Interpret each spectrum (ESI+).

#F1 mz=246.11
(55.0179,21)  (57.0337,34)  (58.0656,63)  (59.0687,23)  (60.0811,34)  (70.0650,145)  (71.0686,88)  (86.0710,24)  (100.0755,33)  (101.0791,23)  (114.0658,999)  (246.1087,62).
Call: By mass alone: 114.0658 C4H8N3O+, 70.0650 C4H8N+, 58.0656 C3H8N+. tR 567 s.

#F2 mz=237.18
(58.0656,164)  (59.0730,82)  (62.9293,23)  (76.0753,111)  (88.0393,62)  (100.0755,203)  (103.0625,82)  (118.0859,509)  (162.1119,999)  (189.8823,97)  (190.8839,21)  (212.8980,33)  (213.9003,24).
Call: By mass alone: 118.0859 C5H12NO2+, 76.0753 C3H10NO+, 58.0656 C3H8N+. tR 570 s.

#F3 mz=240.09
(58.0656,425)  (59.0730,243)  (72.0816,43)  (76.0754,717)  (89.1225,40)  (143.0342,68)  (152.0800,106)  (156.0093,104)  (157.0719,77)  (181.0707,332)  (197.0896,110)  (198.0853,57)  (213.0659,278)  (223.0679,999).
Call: By mass alone: 76.0754 C3H10NO+, 58.0656 C3H8N+. tR 581 s.

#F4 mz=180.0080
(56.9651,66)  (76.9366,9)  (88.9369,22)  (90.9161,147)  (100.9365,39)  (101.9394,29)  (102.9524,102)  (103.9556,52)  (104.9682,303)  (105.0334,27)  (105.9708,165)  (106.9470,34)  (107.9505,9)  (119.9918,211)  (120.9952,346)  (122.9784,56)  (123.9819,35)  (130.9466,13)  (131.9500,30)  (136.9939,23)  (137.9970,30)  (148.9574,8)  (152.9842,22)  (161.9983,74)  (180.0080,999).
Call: Likely inorganic or metal-containing ion. Confidence 0.65. tR 587 s.

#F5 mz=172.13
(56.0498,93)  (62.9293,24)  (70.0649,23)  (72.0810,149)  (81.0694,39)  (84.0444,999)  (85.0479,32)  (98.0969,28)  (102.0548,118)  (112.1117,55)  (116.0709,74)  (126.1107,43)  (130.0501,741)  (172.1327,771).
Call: Not annotated. tR 588 s.

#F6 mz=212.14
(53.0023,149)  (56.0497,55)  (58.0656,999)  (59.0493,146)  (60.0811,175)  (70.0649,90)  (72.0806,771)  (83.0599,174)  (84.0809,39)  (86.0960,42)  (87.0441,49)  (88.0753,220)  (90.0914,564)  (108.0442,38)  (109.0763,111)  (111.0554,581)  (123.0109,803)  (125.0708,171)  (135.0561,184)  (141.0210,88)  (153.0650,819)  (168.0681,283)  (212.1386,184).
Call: By mass alone: 125.0708 C6H9N2O+, 111.0554 C5H7N2O+, 109.0763 C6H9N2+, 90.0914 C4H12NO+, 88.0753 C4H10NO+, 83.0599 C4H7N2+, 72.0806 C4H10N+, 70.0649 C4H8N+, 60.0811 C3H10N+, 59.0493 C3H7O+, 58.0656 C3H8N+, 56.0497 C3H6N+. tR 592 s.

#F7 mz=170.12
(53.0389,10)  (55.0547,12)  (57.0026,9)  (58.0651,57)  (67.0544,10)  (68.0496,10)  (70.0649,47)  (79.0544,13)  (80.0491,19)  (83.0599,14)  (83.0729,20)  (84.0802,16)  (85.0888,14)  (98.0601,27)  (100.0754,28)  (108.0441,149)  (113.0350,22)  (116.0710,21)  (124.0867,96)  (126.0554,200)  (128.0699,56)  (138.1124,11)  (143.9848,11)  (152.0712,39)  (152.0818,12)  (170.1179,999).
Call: By mass alone: 126.0554 C6H8NO2+. tR 602 s.

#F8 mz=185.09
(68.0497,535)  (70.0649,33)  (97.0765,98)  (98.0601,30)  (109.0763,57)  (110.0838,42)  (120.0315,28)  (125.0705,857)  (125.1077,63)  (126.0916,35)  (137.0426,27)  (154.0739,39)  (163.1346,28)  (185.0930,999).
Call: By mass alone: 125.0705 C6H9N2O+. tR 607 s.

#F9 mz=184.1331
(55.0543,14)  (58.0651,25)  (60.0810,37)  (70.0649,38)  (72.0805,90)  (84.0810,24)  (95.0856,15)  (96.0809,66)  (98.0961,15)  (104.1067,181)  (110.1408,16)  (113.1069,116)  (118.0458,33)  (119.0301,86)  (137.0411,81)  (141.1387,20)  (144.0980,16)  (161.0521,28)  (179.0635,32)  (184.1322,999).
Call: By mass alone: 113.1069 C6H13N2+, 104.1067 C5H14NO+, 98.0961 C6H12N+, 96.0809 C6H10N+, 95.0856 C7H11+, 84.0810 C5H10N+, 72.0805 C4H10N+, 70.0649 C4H8N+, 60.0810 C3H10N+, 58.0651 C3H8N+, 55.0543 C4H7+. tR 613 s.

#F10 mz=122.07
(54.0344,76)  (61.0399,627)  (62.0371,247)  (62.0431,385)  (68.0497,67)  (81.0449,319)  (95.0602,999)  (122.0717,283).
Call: By mass alone: 95.0602 C5H7N2+, 81.0449 C4H5N2+, 68.0497 C4H6N+. tR 623 s.

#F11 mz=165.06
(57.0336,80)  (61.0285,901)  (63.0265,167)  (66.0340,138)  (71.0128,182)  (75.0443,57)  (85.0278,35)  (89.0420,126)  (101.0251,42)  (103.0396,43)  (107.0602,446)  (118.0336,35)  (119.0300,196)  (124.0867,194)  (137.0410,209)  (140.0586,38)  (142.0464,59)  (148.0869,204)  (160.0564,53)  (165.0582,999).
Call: By mass alone: 75.0443 C3H7O2+, 61.0285 C2H5O2+, 57.0336 C3H5O+. tR 625 s.

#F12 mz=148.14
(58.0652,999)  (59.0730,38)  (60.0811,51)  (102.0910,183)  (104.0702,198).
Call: Unknown. tR 627 s.

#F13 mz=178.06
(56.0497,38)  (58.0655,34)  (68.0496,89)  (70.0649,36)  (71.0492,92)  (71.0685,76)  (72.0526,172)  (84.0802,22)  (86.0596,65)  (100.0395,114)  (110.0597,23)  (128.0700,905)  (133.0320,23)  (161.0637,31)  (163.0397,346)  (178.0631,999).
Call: By mass alone: 100.0395 C4H6NO2+, 86.0596 C4H8NO+, 71.0492 C4H7O+, 68.0496 C4H6N+. tR 628 s.

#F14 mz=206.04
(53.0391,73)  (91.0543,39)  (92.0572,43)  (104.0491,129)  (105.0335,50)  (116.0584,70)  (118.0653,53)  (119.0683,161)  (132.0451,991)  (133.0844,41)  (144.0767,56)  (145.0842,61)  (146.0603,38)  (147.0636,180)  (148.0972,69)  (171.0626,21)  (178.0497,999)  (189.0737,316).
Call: By mass alone: 118.0653 C8H8N+. tR 629 s.

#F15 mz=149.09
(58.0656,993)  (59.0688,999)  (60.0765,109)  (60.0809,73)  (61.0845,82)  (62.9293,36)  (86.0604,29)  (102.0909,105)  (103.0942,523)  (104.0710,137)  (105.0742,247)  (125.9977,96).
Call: By mass alone: 102.0909 C5H12NO+. tR 631 s.

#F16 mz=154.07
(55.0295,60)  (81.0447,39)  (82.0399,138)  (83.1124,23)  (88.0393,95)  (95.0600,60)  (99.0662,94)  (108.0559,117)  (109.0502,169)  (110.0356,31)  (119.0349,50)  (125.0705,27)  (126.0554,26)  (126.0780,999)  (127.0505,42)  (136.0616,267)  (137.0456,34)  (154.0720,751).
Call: By mass alone: 99.0662 C3H7N4+, 88.0393 C3H6NO2+, 55.0295 C2H3N2+. tR 632 s.

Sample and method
Sample origin: Homo sapiens
Instrument: Q Exactive
Method: pHILIC, Q Exactive, positive mode MS/MS
Extract: chloroform/methanol/water (1:3:1)
Clinical group: resistant hypertension patients
Smoking: NonSmoker
Material: urine
Study: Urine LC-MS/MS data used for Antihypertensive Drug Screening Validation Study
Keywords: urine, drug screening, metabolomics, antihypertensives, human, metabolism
